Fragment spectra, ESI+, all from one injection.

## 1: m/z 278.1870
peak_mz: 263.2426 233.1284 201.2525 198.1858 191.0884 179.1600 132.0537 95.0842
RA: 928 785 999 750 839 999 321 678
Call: Best ion formula, uncertain: C20H24N+. This scan alone may not settle the call. Retention 8.7 min.

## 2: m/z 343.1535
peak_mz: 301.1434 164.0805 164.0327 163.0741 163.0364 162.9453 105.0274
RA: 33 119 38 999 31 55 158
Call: Tentatively Di(propylene glycol) dibenzoate, CC(COCC(C)OC(=O)c1ccccc1)OC(=O)c1ccccc1 (C20H22O5, [M+H]+). This scan alone may not settle the call. Confidence 0.59. Retention 7.7 min.
Candidates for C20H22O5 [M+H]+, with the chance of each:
  Di(propylene glycol) dibenzoate, CC(COCC(C)OC(=O)c1ccccc1)OC(=O)c1ccccc1: 0.59
  2-(2-benzoyloxypropoxy)propyl benzoate, CC(COC(=O)c1ccccc1)OCC(C)OC(=O)c1ccccc1: 0.07
  3-(3-benzoyloxypropoxy)propyl benzoate, O=C(OCCCOCCCOC(=O)c1ccccc1)c1ccccc1: 0.07
  none of these: 0.27
Peak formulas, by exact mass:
  163.0741 = C10H11O2+ (loss of C10H12O3)

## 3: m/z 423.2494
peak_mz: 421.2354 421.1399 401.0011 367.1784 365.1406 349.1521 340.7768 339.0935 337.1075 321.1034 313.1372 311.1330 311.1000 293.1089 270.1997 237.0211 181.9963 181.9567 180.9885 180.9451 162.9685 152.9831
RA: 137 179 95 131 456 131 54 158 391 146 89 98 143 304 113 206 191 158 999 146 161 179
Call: C20H40O7P+; most likely C20H39O7P as [M+H]+. No structure assigned. Some main peaks are unassigned, so the spectrum may be mixed. Retention 9.6 min.

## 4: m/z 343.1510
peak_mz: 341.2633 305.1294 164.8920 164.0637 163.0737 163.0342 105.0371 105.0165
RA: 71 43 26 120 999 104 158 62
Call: [M+H]+ of C20H22O5, probably Di(propylene glycol) dibenzoate, CC(COCC(C)OC(=O)c1ccccc1)OC(=O)c1ccccc1. Confidence 0.76. Retention 8.2 min.
Candidates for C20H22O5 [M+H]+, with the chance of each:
  Di(propylene glycol) dibenzoate, CC(COCC(C)OC(=O)c1ccccc1)OC(=O)c1ccccc1: 0.76
  none of these: 0.24
Peak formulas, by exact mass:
  105.0165 = C3H5O4+
  163.0737 = C10H11O2+ (loss of C10H12O3)

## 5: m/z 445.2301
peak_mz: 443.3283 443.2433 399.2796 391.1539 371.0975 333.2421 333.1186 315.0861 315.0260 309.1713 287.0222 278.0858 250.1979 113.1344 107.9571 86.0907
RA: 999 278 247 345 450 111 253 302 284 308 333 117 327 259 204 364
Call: Best ion formula, uncertain: C20H39NaO7P+. This scan alone may not settle the call. Retention 9.3 min.

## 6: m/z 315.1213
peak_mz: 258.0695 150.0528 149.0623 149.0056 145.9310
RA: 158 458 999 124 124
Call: Best ion formula, uncertain: C18H19O5+. Some main peaks are unassigned, so the spectrum may be mixed. Retention 8.7 min.

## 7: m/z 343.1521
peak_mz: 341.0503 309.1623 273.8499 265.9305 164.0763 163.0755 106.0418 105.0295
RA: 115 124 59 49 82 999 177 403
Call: [M+H]+ of C20H22O5, probably Di(propylene glycol) dibenzoate, CC(COCC(C)OC(=O)c1ccccc1)OC(=O)c1ccccc1. This scan alone may not settle the call. Confidence 0.75. Retention 9.4 min.
Candidates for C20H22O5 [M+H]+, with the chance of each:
  Di(propylene glycol) dibenzoate, CC(COCC(C)OC(=O)c1ccccc1)OC(=O)c1ccccc1: 0.75
  3-(3-benzoyloxypropoxy)propyl benzoate, O=C(OCCCOCCCOC(=O)c1ccccc1)c1ccccc1: 0.06
  2-(2-benzoyloxypropoxy)propyl benzoate, CC(COC(=O)c1ccccc1)OCC(C)OC(=O)c1ccccc1: 0.05
  none of these: 0.14
Peak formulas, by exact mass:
  163.0755 = C10H11O2+ (loss of C10H12O3)

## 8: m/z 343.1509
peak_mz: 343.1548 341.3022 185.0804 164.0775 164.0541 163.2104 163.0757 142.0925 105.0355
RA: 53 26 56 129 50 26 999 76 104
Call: Tentatively Di(propylene glycol) dibenzoate, CC(COCC(C)OC(=O)c1ccccc1)OC(=O)c1ccccc1 or a related isomer (C20H22O5, [M+H]+). This scan alone may not settle the call. Confidence 0.68. Retention 8.2 min.
Candidates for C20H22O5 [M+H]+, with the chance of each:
  Di(propylene glycol) dibenzoate, CC(COCC(C)OC(=O)c1ccccc1)OC(=O)c1ccccc1: 0.35
  2-(2-benzoyloxypropoxy)propyl benzoate, CC(COC(=O)c1ccccc1)OCC(C)OC(=O)c1ccccc1: 0.04
  3-(3-benzoyloxypropoxy)propyl benzoate, O=C(OCCCOCCCOC(=O)c1ccccc1)c1ccccc1: 0.04
  none of these: 0.57
Peak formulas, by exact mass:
  163.0757 = C10H11O2+ (loss of C10H12O3)
  185.0804 = C9H13O4+ (loss of C11H10O)
  343.1548 = precursor

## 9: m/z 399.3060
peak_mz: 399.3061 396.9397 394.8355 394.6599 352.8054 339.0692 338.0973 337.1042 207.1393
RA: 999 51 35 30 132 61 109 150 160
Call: Best ion formula, uncertain: C28H40Na+. Another ion of the same compound would help confirm this. Retention 9.0 min.

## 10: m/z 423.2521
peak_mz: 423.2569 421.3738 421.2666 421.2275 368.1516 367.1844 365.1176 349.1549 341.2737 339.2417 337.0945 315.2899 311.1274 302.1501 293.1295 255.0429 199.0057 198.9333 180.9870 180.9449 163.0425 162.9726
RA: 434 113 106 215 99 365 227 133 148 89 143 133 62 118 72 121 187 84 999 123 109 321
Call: Best ion formula, uncertain: C20H40O7P+. This scan alone may not settle the call. Some main peaks are unassigned, so the spectrum may be mixed. Retention 9.6 min.

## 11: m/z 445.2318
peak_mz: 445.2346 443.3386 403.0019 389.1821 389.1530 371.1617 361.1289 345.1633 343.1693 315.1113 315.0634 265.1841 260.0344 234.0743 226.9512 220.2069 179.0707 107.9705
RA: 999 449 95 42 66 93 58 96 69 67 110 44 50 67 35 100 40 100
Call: Best ion formula, uncertain: C20H39NaO7P+. This scan alone may not settle the call. Retention 9.8 min.

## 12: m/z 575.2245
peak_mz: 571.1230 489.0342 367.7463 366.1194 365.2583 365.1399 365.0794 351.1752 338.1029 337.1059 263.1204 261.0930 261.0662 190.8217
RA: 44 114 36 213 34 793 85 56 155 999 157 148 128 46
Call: C31H36NaO9+; most likely C31H36O9 as [M+Na]+. No structure assigned. This scan alone may not settle the call. Confidence 0.74. Retention 9.0 min.

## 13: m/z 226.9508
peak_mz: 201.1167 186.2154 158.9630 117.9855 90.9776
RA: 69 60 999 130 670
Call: Reads as salt cluster ion (C3HO4F3Na3+). This scan alone may not settle the call. Confidence 0.95. Retention 9.9 min.

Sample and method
Species named by the depositors: Homo sapiens
MS platform: maXis
Study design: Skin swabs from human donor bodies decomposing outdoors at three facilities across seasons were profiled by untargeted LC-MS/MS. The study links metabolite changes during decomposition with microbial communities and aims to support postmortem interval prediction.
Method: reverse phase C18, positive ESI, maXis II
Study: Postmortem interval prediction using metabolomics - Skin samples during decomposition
